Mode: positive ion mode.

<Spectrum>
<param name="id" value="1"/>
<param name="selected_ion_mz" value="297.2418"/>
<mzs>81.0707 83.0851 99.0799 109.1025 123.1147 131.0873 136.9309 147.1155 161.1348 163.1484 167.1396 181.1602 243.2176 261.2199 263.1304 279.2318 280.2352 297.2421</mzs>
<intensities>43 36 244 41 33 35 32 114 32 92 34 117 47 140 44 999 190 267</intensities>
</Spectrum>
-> The ion is C18H33O3+. This scan alone may not settle the call. Confidence 0.98. Elutes at 7.9 min.
Assigned peaks: 297.2421 C18H33O3+ precursor | 279.2318 C18H31O2+ (loss of H2O) | 261.2199 C18H29O+ (loss of 2 H2O) | 163.1484 C12H19+ | 99.0799 C6H11O+ | 81.0707 C6H9+

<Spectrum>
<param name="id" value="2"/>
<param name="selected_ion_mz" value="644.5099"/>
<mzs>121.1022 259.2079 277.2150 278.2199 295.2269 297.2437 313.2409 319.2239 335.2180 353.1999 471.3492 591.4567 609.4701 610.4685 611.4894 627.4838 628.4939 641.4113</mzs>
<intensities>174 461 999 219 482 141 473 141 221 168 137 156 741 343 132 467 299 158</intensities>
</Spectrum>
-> Tentative composition C36H70NO8+. This ion alone may not settle the call. Confidence 0.69. Elutes at 8.0 min.
Assigned peaks: 627.4838 C36H67O8+ (loss of NH3) | 610.4685 C35H64NO7+ (loss of CH6O) | 609.4701 C36H65O7+ (loss of H2O + NH3) | 313.2409 C21H31NO+• | 297.2437 C21H31N+• | 295.2269 C18H31O3+ | 277.2150 C18H29O2+

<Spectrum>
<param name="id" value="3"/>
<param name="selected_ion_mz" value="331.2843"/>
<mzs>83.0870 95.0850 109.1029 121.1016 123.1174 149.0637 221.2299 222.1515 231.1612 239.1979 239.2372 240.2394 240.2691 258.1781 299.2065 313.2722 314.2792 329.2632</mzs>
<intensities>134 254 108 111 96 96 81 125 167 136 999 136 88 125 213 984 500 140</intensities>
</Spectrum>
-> Tentatively the lipid MG 16:0 (C19H38O4, [M+H]+). Confidence 0.58. Elutes at 8.0 min.
Assigned peaks: 313.2722 C19H37O3+ (loss of H2O) | 239.2372 C16H31O+ (loss of C3H8O3) | 123.1174 C9H15+ | 121.1016 C9H13+ | 95.0850 C7H11+

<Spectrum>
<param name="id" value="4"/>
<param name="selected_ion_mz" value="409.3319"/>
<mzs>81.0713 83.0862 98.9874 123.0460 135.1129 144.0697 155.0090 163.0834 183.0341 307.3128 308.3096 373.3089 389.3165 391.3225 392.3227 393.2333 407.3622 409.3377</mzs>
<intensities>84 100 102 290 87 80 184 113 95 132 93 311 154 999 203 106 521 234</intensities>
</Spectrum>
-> The ion is C25H45O4+. This scan alone may not settle the call. Elutes at 8.0 min.

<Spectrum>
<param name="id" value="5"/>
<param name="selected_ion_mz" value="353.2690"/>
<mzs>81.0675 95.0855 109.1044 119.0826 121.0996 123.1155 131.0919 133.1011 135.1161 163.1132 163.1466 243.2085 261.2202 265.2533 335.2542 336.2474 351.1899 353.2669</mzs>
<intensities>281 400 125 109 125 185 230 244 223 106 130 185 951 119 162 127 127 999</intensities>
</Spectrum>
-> Tentatively the lipid MG 18:3 (C21H36O4, [M+H]+). Elutes at 8.1 min.

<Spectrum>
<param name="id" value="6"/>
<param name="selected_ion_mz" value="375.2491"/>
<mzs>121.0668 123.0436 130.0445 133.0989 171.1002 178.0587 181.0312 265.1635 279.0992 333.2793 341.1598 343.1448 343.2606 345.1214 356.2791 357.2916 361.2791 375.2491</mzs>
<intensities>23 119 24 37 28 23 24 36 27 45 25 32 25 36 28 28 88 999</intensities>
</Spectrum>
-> The ion is C21H36NaO4+. This ion alone may not settle the call. Elutes at 8.1 min.

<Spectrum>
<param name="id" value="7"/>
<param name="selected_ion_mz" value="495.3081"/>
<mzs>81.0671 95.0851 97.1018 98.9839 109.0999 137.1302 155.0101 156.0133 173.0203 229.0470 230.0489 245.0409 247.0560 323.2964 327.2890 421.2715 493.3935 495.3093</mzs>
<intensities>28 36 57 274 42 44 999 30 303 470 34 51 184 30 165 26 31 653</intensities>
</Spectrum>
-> Likely the lipid LPG O-18:2 (C24H47O8P, [M+H]+). Confidence 0.74. Elutes at 8.1 min.
Assigned peaks: 495.3093 C24H48O8P+ precursor | 327.2890 C20H39O3+ | 245.0409 C6H14O8P+ | 229.0470 C6H14O7P+ | 173.0203 C3H10O6P+ | 155.0101 C3H8O5P+ | 98.9839 H4O4P+ | 97.1018 C7H13+

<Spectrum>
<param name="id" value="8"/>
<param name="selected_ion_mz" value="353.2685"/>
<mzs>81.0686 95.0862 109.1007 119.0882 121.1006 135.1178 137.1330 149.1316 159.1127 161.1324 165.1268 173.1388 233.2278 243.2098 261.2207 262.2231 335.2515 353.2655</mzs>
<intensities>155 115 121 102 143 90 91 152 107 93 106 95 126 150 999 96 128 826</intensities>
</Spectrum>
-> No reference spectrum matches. Candidate ion formulas, none certain: C21H37O4+ (47% of fragment height). If right, neutral C21H36O4, [M+H]+. Assuming C21H37O4+: peaks explained: 261.2207 C18H29O+, 243.2098 C18H27+, 165.1268 C11H17O+, 161.1324 C12H17+, 149.1316 C11H17+, 137.1330 C10H17+, 121.1006 C9H13+, 109.1007 C8H13+, 95.0862 C7H11+. Elutes at 8.3 min.

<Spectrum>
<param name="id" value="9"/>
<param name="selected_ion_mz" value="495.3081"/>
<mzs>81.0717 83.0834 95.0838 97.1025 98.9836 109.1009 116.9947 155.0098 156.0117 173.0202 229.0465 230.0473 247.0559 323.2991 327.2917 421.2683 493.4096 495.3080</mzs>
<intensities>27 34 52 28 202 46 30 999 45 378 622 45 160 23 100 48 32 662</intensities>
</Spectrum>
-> Likely the lipid LPG O-18:2 (C24H47O8P, [M+H]+). Confidence 0.75. Elutes at 8.1 min.
Assigned peaks: 495.3080 C24H48O8P+ precursor | 229.0465 C6H14O7P+ | 173.0202 C3H10O6P+ | 155.0098 C3H8O5P+ | 109.1009 C8H13+ | 98.9836 H4O4P+

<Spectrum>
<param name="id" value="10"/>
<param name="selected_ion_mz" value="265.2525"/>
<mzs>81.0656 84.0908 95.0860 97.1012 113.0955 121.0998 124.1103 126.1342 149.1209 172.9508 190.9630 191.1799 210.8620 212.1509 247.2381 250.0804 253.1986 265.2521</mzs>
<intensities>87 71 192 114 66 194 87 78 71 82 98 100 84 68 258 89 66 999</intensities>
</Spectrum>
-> The ion is C18H33O+. Elutes at 8.1 min.

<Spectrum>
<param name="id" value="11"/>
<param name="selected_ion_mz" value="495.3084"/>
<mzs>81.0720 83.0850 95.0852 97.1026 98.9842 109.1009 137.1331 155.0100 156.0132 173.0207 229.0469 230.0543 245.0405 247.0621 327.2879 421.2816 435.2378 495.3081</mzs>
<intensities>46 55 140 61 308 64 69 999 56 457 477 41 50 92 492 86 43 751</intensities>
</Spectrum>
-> Likely the lipid LPG O-18:2 (C24H47O8P, [M+H]+). Confidence 0.72. Elutes at 8.1 min.
Assigned peaks: 495.3081 C24H48O8P+ precursor | 327.2879 C20H39O3+ | 229.0469 C6H14O7P+ | 173.0207 C3H10O6P+ | 155.0100 C3H8O5P+ | 137.1331 C10H17+ | 109.1009 C8H13+ | 98.9842 H4O4P+ | 95.0852 C7H11+ | 83.0850 C6H11+

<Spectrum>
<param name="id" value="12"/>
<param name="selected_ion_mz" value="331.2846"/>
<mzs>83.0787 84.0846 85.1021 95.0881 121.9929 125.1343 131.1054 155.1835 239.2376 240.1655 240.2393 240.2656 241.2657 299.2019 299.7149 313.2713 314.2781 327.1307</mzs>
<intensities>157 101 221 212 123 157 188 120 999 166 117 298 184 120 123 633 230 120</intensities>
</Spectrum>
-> The ion is C19H39O4+. Elutes at 8.0 min.

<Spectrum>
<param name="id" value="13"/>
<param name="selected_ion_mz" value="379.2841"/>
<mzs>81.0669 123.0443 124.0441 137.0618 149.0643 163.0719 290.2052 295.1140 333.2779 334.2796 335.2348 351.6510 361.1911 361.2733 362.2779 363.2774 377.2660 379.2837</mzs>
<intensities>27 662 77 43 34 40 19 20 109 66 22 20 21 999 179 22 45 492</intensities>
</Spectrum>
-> Tentative composition C23H39O4+. This scan alone may not settle the call. Confidence 0.82. Elutes at 8.1 min.
Assigned peaks: 379.2837 C23H39O4+ precursor | 361.2733 C23H37O3+ (loss of H2O) | 333.2779 C22H37O2+ (loss of CH2O2) | 123.0443 C7H7O2+

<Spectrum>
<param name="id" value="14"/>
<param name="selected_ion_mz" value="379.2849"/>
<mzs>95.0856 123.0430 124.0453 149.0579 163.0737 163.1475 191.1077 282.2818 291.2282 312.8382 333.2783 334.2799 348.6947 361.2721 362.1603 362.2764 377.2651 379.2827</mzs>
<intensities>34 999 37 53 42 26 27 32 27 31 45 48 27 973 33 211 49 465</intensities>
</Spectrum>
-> Tentative composition C23H39O4+. This scan alone may not settle the call. Confidence 0.79. Elutes at 8.1 min.
Assigned peaks: 379.2827 C23H39O4+ precursor | 361.2721 C23H37O3+ (loss of H2O) | 333.2783 C22H37O2+ (loss of CH2O2) | 123.0430 C7H7O2+

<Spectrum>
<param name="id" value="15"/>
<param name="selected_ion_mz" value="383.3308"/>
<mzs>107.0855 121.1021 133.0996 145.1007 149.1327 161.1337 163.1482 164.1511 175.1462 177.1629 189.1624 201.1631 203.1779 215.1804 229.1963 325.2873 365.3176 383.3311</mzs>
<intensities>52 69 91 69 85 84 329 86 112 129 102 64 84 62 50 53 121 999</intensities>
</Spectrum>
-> Tentative composition C27H43O+. This scan alone may not settle the call. Elutes at 8.2 min.

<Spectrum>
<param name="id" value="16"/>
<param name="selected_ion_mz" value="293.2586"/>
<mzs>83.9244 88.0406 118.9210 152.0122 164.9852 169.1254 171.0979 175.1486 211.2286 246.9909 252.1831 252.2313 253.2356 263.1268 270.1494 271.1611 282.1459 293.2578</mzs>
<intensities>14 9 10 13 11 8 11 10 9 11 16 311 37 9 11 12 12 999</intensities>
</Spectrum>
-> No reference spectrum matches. Candidate ion formulas, none certain: C18H33N2O+ (34% of fragment height). Elutes at 8.1 min.

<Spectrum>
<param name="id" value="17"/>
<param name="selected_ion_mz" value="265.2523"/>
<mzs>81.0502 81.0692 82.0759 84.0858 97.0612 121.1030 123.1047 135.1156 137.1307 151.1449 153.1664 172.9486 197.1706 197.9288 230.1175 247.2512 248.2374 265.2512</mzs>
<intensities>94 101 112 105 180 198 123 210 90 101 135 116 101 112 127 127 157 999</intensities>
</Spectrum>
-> The ion is C18H33O+. This scan alone may not settle the call. Much of the strong signal is not assigned to this ion. Elutes at 8.2 min.

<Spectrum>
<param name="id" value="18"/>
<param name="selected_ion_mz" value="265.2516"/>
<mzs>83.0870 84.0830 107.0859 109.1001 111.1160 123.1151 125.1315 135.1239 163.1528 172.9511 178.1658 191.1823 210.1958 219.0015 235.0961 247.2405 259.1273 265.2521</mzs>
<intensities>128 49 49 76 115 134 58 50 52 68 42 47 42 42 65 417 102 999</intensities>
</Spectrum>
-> The ion is C18H33O+. Elutes at 8.2 min.

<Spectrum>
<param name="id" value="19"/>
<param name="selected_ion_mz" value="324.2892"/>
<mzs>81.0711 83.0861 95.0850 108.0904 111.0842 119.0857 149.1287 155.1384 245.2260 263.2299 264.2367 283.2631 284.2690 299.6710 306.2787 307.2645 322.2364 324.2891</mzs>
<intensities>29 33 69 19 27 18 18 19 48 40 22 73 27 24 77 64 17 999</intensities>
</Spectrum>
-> The ion is C20H38NO2+. Elutes at 8.2 min.

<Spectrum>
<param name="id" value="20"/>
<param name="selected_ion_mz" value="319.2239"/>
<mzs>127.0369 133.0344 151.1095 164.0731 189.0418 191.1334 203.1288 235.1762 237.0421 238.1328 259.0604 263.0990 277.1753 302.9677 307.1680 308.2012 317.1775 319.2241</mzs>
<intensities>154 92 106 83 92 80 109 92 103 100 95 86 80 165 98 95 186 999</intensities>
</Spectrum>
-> Tentative composition C18H32NaO3+. This ion alone may not settle the call. Elutes at 8.1 min.

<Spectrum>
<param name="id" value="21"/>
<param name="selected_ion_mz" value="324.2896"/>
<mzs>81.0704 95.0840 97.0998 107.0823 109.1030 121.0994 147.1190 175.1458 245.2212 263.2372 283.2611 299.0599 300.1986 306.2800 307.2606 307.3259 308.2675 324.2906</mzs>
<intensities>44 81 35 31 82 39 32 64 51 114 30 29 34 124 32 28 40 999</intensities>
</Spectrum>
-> The ion is C20H38NO2+. Elutes at 8.2 min.

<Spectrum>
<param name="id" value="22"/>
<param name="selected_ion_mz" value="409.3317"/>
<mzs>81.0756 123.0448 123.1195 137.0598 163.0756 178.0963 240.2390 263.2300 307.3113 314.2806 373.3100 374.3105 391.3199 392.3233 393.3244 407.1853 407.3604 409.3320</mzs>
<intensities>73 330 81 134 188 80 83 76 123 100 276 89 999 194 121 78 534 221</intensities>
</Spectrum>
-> Tentative composition C25H45O4+. Confidence 0.69. Elutes at 8.0 min.
Assigned peaks: 409.3320 C25H45O4+ precursor | 391.3199 C25H43O3+ (loss of H2O) | 373.3100 C25H41O2+ (loss of 2 H2O) | 163.0756 C10H11O2+ | 137.0598 C8H9O2+ | 123.0448 C7H7O2+

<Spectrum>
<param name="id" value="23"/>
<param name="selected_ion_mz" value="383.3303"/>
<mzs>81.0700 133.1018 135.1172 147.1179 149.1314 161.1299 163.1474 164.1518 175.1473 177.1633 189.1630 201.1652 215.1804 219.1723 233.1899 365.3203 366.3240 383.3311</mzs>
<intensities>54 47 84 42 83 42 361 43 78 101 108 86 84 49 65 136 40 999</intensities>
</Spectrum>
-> Ion C27H43O+, likely [M+H]+ of C27H42O; structure open. Confidence 0.71. Elutes at 8.3 min.
Assigned peaks: 383.3311 C27H43O+ precursor | 365.3203 C27H41+ (loss of H2O) | 233.1899 C16H25O+ | 189.1630 C14H21+ | 177.1633 C13H21+ | 175.1473 C13H19+ | 163.1474 C12H19+ | 149.1314 C11H17+ | 135.1172 C10H15+ | 133.1018 C10H13+ | 81.0700 C6H9+

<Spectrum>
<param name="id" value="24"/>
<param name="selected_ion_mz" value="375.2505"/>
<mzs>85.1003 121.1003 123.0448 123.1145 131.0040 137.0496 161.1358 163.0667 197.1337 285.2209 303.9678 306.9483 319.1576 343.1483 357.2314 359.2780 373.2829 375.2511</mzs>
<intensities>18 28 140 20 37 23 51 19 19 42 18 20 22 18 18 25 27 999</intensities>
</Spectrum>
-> The ion is C21H36NaO4+. This ion alone may not settle the call. Elutes at 8.1 min.

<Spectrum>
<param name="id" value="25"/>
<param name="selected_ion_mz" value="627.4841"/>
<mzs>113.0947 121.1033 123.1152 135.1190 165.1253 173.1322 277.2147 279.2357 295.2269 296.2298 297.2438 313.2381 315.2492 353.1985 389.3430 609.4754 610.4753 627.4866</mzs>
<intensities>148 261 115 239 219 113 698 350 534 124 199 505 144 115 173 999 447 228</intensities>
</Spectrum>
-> Tentative composition C36H67O8+. This scan alone may not settle the call. Elutes at 8.0 min.

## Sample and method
Organism: Mus musculus
Mass spectrometer: maXis
Material: feces
Treatment: poly I:C, Streptococcus
Dataset: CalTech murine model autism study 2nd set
